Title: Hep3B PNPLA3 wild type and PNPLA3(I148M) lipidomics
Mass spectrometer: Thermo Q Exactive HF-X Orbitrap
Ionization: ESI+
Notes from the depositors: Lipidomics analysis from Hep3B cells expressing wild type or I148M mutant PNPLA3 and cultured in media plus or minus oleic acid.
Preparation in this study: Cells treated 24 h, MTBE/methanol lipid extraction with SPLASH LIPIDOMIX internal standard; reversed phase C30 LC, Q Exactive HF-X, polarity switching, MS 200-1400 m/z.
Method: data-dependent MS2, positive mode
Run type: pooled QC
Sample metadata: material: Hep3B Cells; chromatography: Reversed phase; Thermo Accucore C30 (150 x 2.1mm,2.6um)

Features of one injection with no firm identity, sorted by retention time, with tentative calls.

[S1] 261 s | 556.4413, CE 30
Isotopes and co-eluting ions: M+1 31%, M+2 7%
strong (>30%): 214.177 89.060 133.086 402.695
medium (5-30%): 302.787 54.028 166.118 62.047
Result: Best ion formula, uncertain: C28H62NO9+. Some main peaks are unassigned, so the spectrum may be mixed.

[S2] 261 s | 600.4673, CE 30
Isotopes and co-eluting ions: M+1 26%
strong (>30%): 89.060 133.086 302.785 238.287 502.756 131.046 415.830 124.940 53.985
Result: [M+NH4]+ of C30H62O10; a weak lead is Polidocanol, CCCCCCCCCCCCOCCOCCOCCOCCOCCOCCOCCOCCOCCO or something close to it. Some main peaks are unassigned, so the spectrum may be mixed.

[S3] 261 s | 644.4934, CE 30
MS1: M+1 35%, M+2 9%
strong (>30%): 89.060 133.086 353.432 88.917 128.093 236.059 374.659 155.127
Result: Best ion formula, uncertain: C32H70NO11+.

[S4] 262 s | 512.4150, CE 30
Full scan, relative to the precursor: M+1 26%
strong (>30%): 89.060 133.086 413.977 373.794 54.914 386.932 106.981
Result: Best ion formula, uncertain: C26H58NO8+. Some main peaks are unassigned, so the spectrum may be mixed.

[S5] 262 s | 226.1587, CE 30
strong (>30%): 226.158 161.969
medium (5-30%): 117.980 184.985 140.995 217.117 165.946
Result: Likely inorganic or metal-containing ion. Estimated probability 0.80. The spectrum may be mixed.

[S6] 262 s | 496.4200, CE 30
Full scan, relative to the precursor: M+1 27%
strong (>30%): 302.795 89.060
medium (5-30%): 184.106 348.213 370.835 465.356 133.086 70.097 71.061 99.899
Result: Not annotated.

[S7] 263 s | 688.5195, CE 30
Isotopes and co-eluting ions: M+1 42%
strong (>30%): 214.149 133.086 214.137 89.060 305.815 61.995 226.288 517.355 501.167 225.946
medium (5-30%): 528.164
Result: Best ion formula, uncertain: C34H74NO12+. Some main peaks are unassigned, so the spectrum may be mixed.

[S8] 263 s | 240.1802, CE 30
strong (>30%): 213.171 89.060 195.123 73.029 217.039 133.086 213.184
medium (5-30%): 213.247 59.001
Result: Best ion formula, uncertain: C10H26NO5+. The call may need more than this one scan. The spectrum may be mixed.

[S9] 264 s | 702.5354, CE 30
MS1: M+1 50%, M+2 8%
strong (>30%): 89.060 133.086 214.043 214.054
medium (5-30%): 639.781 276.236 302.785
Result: Best ion formula, uncertain: C35H76NO12+.

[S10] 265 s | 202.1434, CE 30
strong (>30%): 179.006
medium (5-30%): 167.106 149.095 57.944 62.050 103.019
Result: Composition C10H20NO3+; not identified further. This scan alone may not settle the call. The spectrum may be mixed.

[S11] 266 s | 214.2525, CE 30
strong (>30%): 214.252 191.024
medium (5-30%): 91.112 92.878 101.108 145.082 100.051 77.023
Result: Best ion formula, uncertain: C14H32N+. Some main peaks are unassigned, so the spectrum may be mixed. The spectrum may be mixed.

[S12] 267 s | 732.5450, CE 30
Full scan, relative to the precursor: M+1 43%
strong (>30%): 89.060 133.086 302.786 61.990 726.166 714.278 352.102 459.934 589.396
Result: Best ion formula, uncertain: C36H78NO13+. Some main peaks are unassigned, so the spectrum may be mixed.

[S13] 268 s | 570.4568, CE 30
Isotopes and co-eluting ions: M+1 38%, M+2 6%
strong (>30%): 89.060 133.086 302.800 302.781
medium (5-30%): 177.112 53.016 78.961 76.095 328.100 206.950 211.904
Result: Best ion formula, uncertain: C29H64NO9+. Estimated probability 0.52.
Fragment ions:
89.060: C4H9O2+
133.086: C6H13O3+
177.112: C8H17O4+

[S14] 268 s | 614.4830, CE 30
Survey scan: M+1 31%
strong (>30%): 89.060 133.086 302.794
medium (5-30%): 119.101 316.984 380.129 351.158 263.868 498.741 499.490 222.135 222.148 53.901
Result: Best ion formula, uncertain: C31H68NO10+. Some main peaks are unassigned, so the spectrum may be mixed.

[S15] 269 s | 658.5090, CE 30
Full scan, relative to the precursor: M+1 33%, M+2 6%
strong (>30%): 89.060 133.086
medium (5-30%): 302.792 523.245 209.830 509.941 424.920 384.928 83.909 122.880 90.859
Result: Best ion formula, uncertain: C33H72NO11+. Estimated probability 0.69.
Chance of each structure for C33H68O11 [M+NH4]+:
C13-Alcohol-10-ethoxylate, CCCCCCCCCCCCCOCCOCCOCCOCCOCCOCCOCCOCCOCCOCCO, p=16%
other, p=84%
Fragment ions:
89.060: C4H9O2+
133.086: C6H13O3+

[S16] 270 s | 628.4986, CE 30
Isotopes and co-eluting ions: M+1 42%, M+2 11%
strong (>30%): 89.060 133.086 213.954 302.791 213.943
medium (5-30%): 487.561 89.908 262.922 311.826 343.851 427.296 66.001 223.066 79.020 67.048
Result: Best ion formula, uncertain: C32H70NO10+. Some main peaks are unassigned, so the spectrum may be mixed.
